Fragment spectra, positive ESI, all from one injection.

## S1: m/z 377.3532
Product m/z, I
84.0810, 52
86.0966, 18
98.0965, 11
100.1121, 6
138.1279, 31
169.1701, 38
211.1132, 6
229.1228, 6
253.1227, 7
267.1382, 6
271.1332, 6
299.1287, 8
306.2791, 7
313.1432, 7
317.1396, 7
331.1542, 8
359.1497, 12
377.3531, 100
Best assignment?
Ranked ion formulas (unconfirmed): C24H45N2O+ (48% of fragment height). Low-mass fragments fit 169.1701 C10H21N2+, 138.1279 C9H16N+, 100.1121 C6H14N+, 98.0965 C6H12N+, 86.0966 C5H12N+, 84.0810 C5H10N+. Commonly read as 86.0966 (leucine or isoleucine immonium), 84.0810 (lysine or pipecolate immonium), though other structures fit. Eluted at 5.8 min.

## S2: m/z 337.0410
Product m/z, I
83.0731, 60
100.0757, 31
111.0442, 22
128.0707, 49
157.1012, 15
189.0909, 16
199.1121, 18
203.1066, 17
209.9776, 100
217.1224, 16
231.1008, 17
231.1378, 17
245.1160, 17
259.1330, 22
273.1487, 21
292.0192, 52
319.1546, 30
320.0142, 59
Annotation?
Ranked ion formulas (unconfirmed): C8H15N2NaO9P+ (48% of fragment height); C15H14ClN2O3S+ (55% of fragment height). Losses from the precursor: NH3 to 320.0142, CH3NO to 292.0192. Low-mass fragments fit 128.0707 C6H10NO2+, 111.0442 C6H7O2+, 100.0757 C5H10NO+. Eluted at 5.7 min.

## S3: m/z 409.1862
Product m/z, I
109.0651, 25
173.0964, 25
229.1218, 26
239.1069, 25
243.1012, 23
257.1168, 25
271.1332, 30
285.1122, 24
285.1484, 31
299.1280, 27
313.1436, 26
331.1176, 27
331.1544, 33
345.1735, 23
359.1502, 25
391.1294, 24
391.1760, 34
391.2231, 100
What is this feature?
C21H29O8+; most likely C21H28O8 as [M+H]+. No structure assigned. Confidence 0.85. Eluted at 6.1 min.
Peak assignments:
- 391.1760 C21H27O7+ (H2O lost)
- 359.1502 C20H23O6+ (CH6O2 lost)
- 331.1544 C19H23O5+ (C2H6O3 lost)
- 331.1176 C18H19O6+ (C3H10O2 lost)
- 313.1436 C19H21O4+ (C2H8O4 lost)
- 299.1280 C18H19O4+ (C3H10O4 lost)
- 285.1484 C18H21O3+ (C3H8O5 lost)
- 271.1332 C17H19O3+ (C4H10O5 lost)
- 257.1168 C16H17O3+ (C5H12O5 lost)
- 243.1012 C15H15O3+ (C6H14O5 lost)
- 229.1218 C15H17O2+ (C6H12O6 lost)
- 173.0964 C12H13O+
- 109.0651 C7H9O+

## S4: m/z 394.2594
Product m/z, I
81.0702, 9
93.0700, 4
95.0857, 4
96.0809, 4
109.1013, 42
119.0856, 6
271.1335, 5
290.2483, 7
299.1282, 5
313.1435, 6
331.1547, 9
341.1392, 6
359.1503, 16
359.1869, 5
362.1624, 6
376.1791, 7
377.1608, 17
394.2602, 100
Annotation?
Tentative composition C22H36NO5+. Eluted at 6.0 min.

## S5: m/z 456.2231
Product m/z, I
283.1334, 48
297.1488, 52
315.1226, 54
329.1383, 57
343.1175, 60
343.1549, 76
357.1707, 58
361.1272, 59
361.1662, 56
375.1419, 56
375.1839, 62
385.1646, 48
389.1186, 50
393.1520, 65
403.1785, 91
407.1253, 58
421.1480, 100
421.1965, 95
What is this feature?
The ion is C22H34NO9+. This scan alone may not settle the call. Eluted at 6.1 min.

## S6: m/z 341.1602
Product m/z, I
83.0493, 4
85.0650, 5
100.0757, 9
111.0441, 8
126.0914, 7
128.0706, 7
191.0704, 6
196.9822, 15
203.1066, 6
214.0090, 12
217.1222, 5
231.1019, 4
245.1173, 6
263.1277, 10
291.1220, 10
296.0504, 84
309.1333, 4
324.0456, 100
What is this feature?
Tentative composition C17H25O7+. Some main peaks are unassigned, so the spectrum may be mixed. Eluted at 5.7 min.

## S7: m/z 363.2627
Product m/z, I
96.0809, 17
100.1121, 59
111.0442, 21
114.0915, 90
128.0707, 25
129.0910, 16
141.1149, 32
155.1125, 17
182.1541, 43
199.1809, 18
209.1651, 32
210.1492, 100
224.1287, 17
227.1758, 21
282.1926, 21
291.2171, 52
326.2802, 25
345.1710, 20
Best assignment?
Low-mass fragments fit 129.0910 C7H13O2+, 128.0707 C6H10NO2+, 114.0915 C6H12NO+, 111.0442 C6H7O2+, 100.1121 C6H14N+, 96.0809 C6H10N+. Eluted at 5.8 min.

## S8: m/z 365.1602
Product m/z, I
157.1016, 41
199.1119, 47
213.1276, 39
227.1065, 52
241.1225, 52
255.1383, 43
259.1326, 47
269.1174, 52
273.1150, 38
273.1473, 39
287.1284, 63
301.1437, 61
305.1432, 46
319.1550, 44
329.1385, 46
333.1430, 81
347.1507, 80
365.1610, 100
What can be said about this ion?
C19H25O7+; most likely C19H24O7 as [M+H]+. No structure assigned. Confidence 0.95. Eluted at 5.6 min.
Peak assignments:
- 365.1610 C19H25O7+ precursor
- 329.1385 C19H21O5+ (2 H2O lost)
- 319.1550 C18H23O5+ (CH2O2 lost)
- 301.1437 C18H21O4+ (CH2O2 + H2O lost)
- 287.1284 C17H19O4+ (C2H6O3 lost)
- 269.1174 C17H17O3+ (C2H8O4 lost)
- 259.1326 C16H19O3+ (C3H6O4 lost)
- 255.1383 C17H19O2+ (C2H6O5 lost)
- 241.1225 C16H17O2+ (C3H8O5 lost)
- 227.1065 C15H15O2+ (C4H10O5 lost)
- 213.1276 C15H17O+ (C4H8O6 lost)
- 199.1119 C14H15O+ (C5H10O6 lost)
- 157.1016 C12H13+

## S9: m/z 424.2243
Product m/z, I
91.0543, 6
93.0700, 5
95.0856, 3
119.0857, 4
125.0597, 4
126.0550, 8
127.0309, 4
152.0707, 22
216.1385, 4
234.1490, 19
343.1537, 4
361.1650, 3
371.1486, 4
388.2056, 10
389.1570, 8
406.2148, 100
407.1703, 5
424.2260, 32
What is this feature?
C23H35ClNO4+; most likely C23H34ClNO4 as [M+H]+. No structure assigned. This scan alone may not settle the call. Confidence 0.83. Eluted at 6.2 min.
Peak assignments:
- 424.2260 C23H35ClNO4+ precursor
- 406.2148 C23H33ClNO3+ (H2O lost)
- 234.1490 C14H20NO2+ (C9H15ClO2 lost)
- 152.0707 C8H10NO2+
- 126.0550 C6H8NO2+
- 93.0700 C7H9+
- 91.0543 C7H7+

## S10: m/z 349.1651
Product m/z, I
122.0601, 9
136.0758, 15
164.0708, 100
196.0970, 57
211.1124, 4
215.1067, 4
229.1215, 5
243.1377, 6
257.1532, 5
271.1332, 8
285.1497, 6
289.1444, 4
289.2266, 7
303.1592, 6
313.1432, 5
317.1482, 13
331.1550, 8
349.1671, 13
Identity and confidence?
The ion is C19H25O6+. This scan alone may not settle the call. Some main peaks are unassigned, so the spectrum may be mixed. Eluted at 6.1 min.

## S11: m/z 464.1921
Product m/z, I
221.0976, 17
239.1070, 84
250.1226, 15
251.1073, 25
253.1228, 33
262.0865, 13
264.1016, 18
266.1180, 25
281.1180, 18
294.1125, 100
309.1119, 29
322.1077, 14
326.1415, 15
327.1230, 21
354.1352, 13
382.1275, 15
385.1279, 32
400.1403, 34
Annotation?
No confident match or formula. Eluted at 6.0 min.

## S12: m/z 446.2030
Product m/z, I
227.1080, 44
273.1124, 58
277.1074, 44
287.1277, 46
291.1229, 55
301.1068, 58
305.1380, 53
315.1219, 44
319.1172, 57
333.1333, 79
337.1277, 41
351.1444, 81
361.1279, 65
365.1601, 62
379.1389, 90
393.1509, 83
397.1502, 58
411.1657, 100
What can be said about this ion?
C20H32NO10+; most likely C20H28O10 as [M+NH4]+. No structure assigned. Confidence 0.89. Eluted at 6.1 min.
Peak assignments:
- 411.1657 C20H27O9+ (H2O + NH3 lost)
- 397.1502 C19H25O9+ (CH7NO lost)
- 379.1389 C19H23O8+ (CH9NO2 lost)
- 365.1601 C19H25O7+ (CH7NO3 lost)
- 361.1279 C19H21O7+ (CH11NO3 lost)
- 351.1444 C18H23O7+ (C2H9NO3 lost)
- 337.1277 C17H21O7+ (C3H11NO3 lost)
- 333.1333 C18H21O6+ (C2H11NO4 lost)
- 319.1172 C17H19O6+ (C3H13NO4 lost)
- 315.1219 C18H19O5+ (C2H13NO5 lost)
- 305.1380 C17H21O5+ (C3H11NO5 lost)
- 301.1068 C17H17O5+ (C3H15NO5 lost)
- 287.1277 C17H19O4+ (C3H13NO6 lost)

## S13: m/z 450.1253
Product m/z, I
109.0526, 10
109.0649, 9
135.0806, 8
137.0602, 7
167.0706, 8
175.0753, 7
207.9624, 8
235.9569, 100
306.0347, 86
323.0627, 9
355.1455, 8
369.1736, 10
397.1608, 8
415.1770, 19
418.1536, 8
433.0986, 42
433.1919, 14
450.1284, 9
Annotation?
Ranked ion formulas (unconfirmed): C21H25ClN3O4S+ (81% of fragment height). Losses from the precursor: NH3 to 433.0986. Low-mass fragments fit 167.0706 C9H11O3+, 137.0602 C8H9O2+, 135.0806 C9H11O+, 109.0649 C7H9O+. Eluted at 5.9 min.

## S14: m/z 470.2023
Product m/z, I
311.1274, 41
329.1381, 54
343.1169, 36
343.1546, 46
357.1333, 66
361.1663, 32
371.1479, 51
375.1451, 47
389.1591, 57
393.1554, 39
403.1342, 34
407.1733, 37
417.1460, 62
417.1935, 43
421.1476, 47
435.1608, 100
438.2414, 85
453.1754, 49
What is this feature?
C22H32NO10+; most likely C22H28O10 as [M+NH4]+. No structure assigned. Confidence 0.94. Eluted at 5.8 min.
Peak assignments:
- 453.1754 C22H29O10+ (NH3 lost)
- 393.1554 C20H25O8+ (C2H7NO2 lost)
- 389.1591 C21H25O7+ (CH7NO3 lost)
- 375.1451 C20H23O7+ (C2H9NO3 lost)
- 371.1479 C21H23O6+ (CH9NO4 lost)
- 357.1333 C20H21O6+ (C2H11NO4 lost)
- 343.1546 C20H23O5+ (C2H9NO5 lost)
- 343.1169 C19H19O6+ (C3H13NO4 lost)
- 329.1381 C19H21O5+ (C3H11NO5 lost)
- 311.1274 C19H19O4+ (C3H13NO6 lost)

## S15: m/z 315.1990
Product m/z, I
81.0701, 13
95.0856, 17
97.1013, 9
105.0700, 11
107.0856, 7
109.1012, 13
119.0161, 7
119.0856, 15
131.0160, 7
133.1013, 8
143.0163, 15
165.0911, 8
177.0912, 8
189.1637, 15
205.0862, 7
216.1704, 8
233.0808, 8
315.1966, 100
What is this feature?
Ranked ion formulas (unconfirmed): C17H31O3S+ (78% of fragment height). Low-mass fragments fit 109.1012 C8H13+, 107.0856 C8H11+, 105.0700 C8H9+, 97.1013 C7H13+, 95.0856 C7H11+, 81.0701 C6H9+. Eluted at 6.1 min.

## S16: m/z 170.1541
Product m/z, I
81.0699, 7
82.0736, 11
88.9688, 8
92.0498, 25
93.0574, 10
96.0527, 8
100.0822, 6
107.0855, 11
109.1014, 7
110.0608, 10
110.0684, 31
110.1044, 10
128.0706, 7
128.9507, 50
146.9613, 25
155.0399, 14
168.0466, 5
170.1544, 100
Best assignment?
Tentative composition C10H20NO+. Eluted at 5.8 min.

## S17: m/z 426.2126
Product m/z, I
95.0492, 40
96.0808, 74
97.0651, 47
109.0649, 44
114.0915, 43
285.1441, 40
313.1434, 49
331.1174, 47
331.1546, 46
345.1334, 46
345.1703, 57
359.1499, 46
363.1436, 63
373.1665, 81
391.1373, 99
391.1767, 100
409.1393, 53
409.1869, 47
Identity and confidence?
Tentative composition C21H32NO8+. Confidence 0.80. Eluted at 5.9 min.
Peak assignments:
- 409.1869 C21H29O8+ (NH3 lost)
- 391.1767 C21H27O7+ (H2O + NH3 lost)
- 363.1436 C19H23O7+ (C2H9NO lost)
- 359.1499 C20H23O6+ (CH9NO2 lost)
- 345.1703 C20H25O5+ (CH7NO3 lost)
- 345.1334 C19H21O6+ (C2H11NO2 lost)
- 331.1546 C19H23O5+ (C2H9NO3 lost)
- 331.1174 C18H19O6+ (C3H13NO2 lost)
- 313.1434 C19H21O4+ (C2H11NO4 lost)
- 109.0649 C7H9O+
- 97.0651 C6H9O+
- 95.0492 C6H7O+

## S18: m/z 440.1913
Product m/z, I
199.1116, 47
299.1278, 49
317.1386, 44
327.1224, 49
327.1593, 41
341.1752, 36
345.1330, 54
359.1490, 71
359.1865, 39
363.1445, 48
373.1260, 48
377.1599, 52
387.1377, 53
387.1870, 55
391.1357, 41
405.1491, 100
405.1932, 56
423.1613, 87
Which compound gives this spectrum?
C21H30NO9+; most likely C21H26O9 as [M+NH4]+. No structure assigned. Confidence 0.95. Eluted at 6.1 min.
Peak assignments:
- 377.1599 C20H25O7+ (CH5NO2 lost)
- 363.1445 C19H23O7+ (C2H7NO2 lost)
- 359.1490 C20H23O6+ (CH7NO3 lost)
- 345.1330 C19H21O6+ (C2H9NO3 lost)
- 327.1593 C20H23O4+ (CH7NO5 lost)
- 327.1224 C19H19O5+ (C2H11NO4 lost)
- 317.1386 C18H21O5+ (C3H9NO4 lost)
- 299.1278 C18H19O4+ (C3H11NO5 lost)
- 199.1116 C14H15O+

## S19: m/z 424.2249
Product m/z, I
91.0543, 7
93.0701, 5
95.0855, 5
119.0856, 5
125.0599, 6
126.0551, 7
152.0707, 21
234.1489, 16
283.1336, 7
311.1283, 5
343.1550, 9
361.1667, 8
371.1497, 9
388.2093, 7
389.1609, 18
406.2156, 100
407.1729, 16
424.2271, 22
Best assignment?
C23H35ClNO4+; most likely C23H34ClNO4 as [M+H]+. No structure assigned. This scan alone may not settle the call. Confidence 0.84. Eluted at 5.7 min.
Peak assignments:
- 424.2271 C23H35ClNO4+ precursor
- 406.2156 C23H33ClNO3+ (H2O lost)
- 234.1489 C14H20NO2+ (C9H15ClO2 lost)
- 152.0707 C8H10NO2+
- 126.0551 C6H8NO2+
- 125.0599 C7H9O2+
- 119.0856 C9H11+
- 95.0855 C7H11+
- 93.0701 C7H9+
- 91.0543 C7H7+

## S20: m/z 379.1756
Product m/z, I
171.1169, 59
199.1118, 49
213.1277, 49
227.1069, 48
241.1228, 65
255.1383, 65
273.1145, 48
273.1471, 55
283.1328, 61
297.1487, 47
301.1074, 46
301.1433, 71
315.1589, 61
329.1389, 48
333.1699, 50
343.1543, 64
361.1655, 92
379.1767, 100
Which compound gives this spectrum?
The ion is C20H27O7+. This scan alone may not settle the call. Confidence 0.92. Eluted at 6.3 min.
Peak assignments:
- 379.1767 C20H27O7+ precursor
- 361.1655 C20H25O6+ (H2O lost)
- 343.1543 C20H23O5+ (2 H2O lost)
- 333.1699 C19H25O5+ (CH2O2 lost)
- 329.1389 C19H21O5+ (CH6O2 lost)
- 315.1589 C19H23O4+ (CH2O2 + H2O lost)
- 301.1433 C18H21O4+ (C2H6O3 lost)
- 301.1074 C17H17O5+ (C3H10O2 lost)
- 297.1487 C19H21O3+ (CH6O4 lost)
- 283.1328 C18H19O3+ (C2H8O4 lost)
- 255.1383 C17H19O2+ (C3H8O5 lost)
- 241.1228 C16H17O2+ (C4H10O5 lost)
- 227.1069 C15H15O2+ (C5H12O5 lost)
- 213.1277 C15H17O+ (C5H10O6 lost)
- 199.1118 C14H15O+ (C6H12O6 lost)
- 171.1169 C13H15+

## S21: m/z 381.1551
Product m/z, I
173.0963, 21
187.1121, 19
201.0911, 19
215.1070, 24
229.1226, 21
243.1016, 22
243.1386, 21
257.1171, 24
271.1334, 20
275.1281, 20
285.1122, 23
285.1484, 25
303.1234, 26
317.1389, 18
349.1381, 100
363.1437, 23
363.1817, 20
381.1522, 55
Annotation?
Losses from the precursor: H2O to 363.1437, CH2O2 + H2O to 317.1389, C6H12O6 to 201.0911. Eluted at 6.1 min.

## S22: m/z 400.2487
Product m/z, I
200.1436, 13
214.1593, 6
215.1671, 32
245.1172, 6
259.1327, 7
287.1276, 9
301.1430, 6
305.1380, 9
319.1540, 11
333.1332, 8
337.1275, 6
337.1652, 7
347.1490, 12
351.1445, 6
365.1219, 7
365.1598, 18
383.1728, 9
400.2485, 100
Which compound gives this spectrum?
Tentative composition C24H34NO4+. Confidence 0.56. Eluted at 5.7 min.
Peak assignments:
- 400.2485 C24H34NO4+ precursor
- 301.1430 C18H21O4+ (C6H13N lost)
- 287.1276 C17H19O4+ (C7H15N lost)
- 259.1327 C16H19O3+ (C8H15NO lost)
- 245.1172 C15H17O3+ (C9H17NO lost)
- 215.1671 C15H21N+•
- 214.1593 C15H20N+ (C9H14O4 lost)
- 200.1436 C14H18N+

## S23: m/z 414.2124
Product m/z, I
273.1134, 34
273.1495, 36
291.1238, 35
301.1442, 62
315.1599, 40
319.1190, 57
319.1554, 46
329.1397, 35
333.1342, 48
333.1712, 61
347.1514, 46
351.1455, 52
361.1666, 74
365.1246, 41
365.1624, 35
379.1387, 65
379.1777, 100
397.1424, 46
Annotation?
The ion is C20H32NO8+. Eluted at 6.1 min.

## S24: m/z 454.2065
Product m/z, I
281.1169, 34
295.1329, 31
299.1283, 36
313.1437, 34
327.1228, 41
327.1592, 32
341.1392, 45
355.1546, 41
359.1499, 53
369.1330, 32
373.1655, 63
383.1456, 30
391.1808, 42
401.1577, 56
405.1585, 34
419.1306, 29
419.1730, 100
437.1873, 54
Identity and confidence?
C22H32NO9+; most likely C22H28O9 as [M+NH4]+. No structure assigned. Eluted at 5.8 min.

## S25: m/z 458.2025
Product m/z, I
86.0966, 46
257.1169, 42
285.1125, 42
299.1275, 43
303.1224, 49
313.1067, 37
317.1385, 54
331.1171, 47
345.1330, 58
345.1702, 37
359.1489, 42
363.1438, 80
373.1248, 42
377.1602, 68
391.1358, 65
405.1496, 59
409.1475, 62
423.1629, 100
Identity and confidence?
The ion is C21H32NO10+. Confidence 1.00. Eluted at 6.2 min.
Peak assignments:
- 377.1602 C20H25O7+ (CH7NO3 lost)
- 363.1438 C19H23O7+ (C2H9NO3 lost)
- 359.1489 C20H23O6+ (CH9NO4 lost)
- 345.1702 C20H25O5+ (CH7NO5 lost)
- 345.1330 C19H21O6+ (C2H11NO4 lost)
- 331.1171 C18H19O6+ (C3H13NO4 lost)
- 317.1385 C18H21O5+ (C3H11NO5 lost)
- 313.1067 C18H17O5+ (C3H15NO5 lost)
- 299.1275 C18H19O4+ (C3H13NO6 lost)

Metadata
Source given for the study: environmental samples
Acquired on: Q Exactive
Material: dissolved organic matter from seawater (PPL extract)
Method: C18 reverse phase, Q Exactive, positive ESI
Extract: solid phase extraction (PPL), methanol
Data set: Lab ETNP 2017 and 2018
Accession: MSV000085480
